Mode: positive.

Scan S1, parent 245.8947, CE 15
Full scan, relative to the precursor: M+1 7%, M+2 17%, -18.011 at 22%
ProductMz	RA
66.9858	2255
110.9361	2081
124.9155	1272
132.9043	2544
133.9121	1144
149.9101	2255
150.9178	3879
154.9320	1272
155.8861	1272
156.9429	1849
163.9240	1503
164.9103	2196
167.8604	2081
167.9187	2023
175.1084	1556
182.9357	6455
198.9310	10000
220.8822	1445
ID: Reads as inorganic or metal-containing ion. A better scan would help confirm this. Elutes at 9 s.

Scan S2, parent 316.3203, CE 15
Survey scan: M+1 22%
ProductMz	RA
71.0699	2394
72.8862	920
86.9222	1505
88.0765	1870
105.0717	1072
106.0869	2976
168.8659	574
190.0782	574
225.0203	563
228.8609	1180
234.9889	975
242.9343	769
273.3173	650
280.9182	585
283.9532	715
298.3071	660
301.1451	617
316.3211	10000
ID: Losses from the precursor: HNCO to 273.3173. Ion formula probably C19H42NO2+. Elutes at 473 s.

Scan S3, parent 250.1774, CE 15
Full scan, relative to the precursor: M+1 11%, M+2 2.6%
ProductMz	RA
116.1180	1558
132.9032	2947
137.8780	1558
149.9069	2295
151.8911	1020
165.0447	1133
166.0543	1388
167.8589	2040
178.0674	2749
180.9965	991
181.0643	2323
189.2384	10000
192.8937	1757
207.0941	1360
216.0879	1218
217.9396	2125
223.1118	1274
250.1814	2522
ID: Formula: undetermined. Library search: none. Elutes at 445 s.

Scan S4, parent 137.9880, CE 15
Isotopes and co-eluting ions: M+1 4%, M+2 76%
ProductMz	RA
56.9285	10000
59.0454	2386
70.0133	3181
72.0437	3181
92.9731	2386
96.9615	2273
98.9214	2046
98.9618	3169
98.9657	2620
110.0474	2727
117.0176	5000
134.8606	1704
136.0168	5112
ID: Reads as inorganic or metal-containing ion. A better scan would help confirm this. Elutes at 94 s.

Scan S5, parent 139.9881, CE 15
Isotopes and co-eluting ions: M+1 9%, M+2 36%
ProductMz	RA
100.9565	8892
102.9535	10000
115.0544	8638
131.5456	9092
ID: Reads as inorganic or metal-containing ion. Elutes at 355 s.

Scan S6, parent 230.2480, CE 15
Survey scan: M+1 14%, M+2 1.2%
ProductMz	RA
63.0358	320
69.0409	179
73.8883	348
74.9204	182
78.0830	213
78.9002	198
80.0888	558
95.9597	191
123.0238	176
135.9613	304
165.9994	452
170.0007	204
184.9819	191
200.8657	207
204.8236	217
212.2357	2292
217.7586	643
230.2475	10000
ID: Ion formula probably C14H32NO+. Elutes at 452 s.

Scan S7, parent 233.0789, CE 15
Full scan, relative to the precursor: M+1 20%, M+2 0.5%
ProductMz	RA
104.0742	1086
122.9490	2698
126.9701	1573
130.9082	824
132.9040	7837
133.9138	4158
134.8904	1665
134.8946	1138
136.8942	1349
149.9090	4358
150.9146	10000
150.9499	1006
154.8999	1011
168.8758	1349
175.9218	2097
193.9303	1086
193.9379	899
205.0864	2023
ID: Reads as inorganic or metal-containing ion. A better scan would help confirm this. Elutes at 346 s.

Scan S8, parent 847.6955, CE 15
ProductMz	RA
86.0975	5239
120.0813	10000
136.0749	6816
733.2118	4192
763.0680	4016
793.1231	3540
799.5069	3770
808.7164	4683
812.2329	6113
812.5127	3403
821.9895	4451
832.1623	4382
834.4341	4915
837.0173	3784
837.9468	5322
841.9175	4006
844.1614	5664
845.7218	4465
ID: Reads as multiply charged ion. This ion alone may not settle the call. The spectrum may be mixed. Elutes at 374 s.

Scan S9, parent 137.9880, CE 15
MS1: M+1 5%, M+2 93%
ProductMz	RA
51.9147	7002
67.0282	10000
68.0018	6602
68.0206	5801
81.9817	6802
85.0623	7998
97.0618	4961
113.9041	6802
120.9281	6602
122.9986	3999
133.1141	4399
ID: Reads as inorganic or metal-containing ion. A better scan would help confirm this. Elutes at 15 s.

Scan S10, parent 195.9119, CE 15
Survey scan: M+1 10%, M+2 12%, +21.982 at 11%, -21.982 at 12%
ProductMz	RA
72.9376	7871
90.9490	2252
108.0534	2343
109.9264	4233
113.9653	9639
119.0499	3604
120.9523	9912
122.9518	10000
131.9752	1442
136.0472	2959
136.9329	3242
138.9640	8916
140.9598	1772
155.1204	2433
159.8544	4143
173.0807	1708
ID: Reads as inorganic or metal-containing ion. A better scan would help confirm this. Elutes at 306 s.

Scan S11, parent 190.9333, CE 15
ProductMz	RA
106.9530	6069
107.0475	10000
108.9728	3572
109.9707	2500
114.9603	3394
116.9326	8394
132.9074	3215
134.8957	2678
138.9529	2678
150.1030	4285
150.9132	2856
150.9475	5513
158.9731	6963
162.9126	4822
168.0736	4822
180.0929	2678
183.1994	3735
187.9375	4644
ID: Reads as inorganic or metal-containing ion. A better scan would help confirm this. Elutes at 33 s.

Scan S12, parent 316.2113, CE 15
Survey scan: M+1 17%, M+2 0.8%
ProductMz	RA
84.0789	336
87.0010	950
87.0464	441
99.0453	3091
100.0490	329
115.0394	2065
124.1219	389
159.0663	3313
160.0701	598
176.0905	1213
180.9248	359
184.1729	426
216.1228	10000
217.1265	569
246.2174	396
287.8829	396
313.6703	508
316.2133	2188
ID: Ion formula probably C16H30NO5+. A better scan would help confirm this. Elutes at 55 s.
Chance of each structure for C16H29NO5 [M+H]+: COC(=O)CCC(=O)OCCN1C(C)(C)CC(O)CC1(C)C, p=15% | C=C(CC(=O)OC)OOCCN1C(C)(C)CC(O)CC1(C)C, p=13% | COC(=O)CCC(=O)OCCN1C(C)(C)CCC(O)C1(C)C, p=7% | other, p=65%

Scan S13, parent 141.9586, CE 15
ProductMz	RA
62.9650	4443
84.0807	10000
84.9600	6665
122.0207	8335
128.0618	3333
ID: Reads as inorganic or metal-containing ion. A better scan would help confirm this. Elutes at 103 s.

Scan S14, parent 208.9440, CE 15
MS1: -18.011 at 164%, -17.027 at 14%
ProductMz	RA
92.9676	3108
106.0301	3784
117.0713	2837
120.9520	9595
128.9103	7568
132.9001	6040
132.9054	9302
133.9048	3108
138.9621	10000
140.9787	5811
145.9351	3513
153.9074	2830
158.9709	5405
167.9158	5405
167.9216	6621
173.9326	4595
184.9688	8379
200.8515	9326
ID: Reads as inorganic or metal-containing ion. A better scan would help confirm this. Elutes at 89 s.

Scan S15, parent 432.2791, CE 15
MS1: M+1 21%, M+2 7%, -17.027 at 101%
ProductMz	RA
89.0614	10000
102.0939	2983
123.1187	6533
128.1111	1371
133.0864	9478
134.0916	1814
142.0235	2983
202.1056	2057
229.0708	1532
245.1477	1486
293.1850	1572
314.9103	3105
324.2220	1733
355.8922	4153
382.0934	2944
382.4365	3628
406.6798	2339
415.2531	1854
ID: Losses from the precursor: NH3 to 415.2531. Composition C18H42NO10+; not identified further. This ion alone may not settle the call. Much of the strong signal is not assigned to this ion. Elutes at 145 s.

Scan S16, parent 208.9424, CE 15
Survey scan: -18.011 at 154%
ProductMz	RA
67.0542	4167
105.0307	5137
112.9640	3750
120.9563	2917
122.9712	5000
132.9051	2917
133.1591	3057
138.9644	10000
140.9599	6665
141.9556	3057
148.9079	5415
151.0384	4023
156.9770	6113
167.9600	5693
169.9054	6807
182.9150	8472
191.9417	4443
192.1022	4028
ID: Reads as inorganic or metal-containing ion. A better scan would help confirm this. Elutes at 318 s.

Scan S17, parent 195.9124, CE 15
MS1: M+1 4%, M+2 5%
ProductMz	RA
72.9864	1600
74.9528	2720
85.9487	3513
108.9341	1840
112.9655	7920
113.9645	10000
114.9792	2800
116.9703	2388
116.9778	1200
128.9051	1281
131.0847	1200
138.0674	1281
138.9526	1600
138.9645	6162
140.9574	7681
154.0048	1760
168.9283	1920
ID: Reads as inorganic or metal-containing ion. A better scan would help confirm this. Elutes at 342 s.

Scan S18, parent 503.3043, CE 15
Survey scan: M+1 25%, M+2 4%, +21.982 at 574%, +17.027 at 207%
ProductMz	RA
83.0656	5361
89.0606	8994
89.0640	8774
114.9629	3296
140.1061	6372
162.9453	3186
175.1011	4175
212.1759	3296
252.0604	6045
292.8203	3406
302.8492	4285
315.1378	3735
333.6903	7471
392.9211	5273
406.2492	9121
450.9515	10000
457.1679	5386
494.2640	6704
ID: Ion formula probably C22H47O12+. A better scan would help confirm this. Much of the strong signal is not assigned to this ion. Elutes at 165 s.

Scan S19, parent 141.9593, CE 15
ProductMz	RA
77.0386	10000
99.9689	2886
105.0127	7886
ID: Reads as inorganic or metal-containing ion. A better scan would help confirm this. The spectrum may be mixed. Elutes at 112 s.

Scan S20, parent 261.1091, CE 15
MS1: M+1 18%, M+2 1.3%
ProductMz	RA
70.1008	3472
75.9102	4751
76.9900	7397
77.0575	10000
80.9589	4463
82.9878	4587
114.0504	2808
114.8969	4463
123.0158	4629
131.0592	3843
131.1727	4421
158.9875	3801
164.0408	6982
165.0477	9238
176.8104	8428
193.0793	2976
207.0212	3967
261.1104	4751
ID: Formula: undetermined. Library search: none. Elutes at 428 s.

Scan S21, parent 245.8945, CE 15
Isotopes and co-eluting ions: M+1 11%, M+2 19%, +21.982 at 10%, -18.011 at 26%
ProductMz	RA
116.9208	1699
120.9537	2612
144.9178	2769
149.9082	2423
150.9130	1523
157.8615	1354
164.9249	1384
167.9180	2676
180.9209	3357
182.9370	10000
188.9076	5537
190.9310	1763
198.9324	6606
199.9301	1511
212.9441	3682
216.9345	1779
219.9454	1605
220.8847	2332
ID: Reads as inorganic or metal-containing ion. A better scan would help confirm this. Elutes at 34 s.

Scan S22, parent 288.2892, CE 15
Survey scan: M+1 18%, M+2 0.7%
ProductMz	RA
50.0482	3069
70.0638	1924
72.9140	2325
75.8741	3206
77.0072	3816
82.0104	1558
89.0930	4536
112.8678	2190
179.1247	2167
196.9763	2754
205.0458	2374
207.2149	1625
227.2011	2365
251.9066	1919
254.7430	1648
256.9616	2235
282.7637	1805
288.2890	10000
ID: Ion formula probably C17H38NO2+. Much of the strong signal is not assigned to this ion. Elutes at 449 s.

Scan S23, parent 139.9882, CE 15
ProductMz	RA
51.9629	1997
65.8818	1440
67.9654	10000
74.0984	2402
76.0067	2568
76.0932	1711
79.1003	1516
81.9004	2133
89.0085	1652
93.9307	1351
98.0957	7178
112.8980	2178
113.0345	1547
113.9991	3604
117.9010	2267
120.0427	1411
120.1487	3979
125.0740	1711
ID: Formula: undetermined. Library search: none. The spectrum may be mixed. Elutes at 394 s.

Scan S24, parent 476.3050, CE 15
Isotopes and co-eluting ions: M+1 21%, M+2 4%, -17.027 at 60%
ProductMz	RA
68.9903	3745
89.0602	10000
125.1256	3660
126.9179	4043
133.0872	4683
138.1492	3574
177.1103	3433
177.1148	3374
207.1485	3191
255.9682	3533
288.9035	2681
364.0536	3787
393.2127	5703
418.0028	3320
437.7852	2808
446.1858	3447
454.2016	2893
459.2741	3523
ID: Ion formula probably C20H46NO11+. Much of the strong signal is not assigned to this ion. Elutes at 155 s.

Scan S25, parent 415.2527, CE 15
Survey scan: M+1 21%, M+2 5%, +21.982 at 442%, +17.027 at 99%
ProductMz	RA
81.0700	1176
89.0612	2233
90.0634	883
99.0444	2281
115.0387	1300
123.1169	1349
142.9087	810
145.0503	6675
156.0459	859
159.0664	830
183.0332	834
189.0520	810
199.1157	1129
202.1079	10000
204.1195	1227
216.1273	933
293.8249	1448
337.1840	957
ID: Composition C18H39O10+; not identified further. A better scan would help confirm this. Elutes at 145 s.

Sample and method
MS platform: Waters SYNAPT G2-S
